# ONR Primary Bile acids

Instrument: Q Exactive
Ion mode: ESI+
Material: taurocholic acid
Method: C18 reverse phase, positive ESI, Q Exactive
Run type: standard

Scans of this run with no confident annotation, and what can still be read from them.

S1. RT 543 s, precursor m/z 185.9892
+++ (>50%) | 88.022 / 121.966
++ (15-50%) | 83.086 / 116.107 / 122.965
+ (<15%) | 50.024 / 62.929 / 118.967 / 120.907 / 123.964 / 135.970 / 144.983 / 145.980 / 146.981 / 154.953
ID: Reads as inorganic or metal-containing ion. Estimated probability 0.80.

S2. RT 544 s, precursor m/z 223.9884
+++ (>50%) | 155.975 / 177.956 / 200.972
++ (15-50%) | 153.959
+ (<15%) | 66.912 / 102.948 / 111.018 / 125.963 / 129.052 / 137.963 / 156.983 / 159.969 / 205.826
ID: Reads as inorganic or metal-containing ion. Estimated probability 0.80.

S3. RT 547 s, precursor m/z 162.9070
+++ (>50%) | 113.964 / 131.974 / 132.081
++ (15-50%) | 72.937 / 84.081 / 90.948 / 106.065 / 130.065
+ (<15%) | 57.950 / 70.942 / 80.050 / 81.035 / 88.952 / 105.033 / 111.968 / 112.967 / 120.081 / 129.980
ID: Reads as inorganic or metal-containing ion. Estimated probability 0.80.
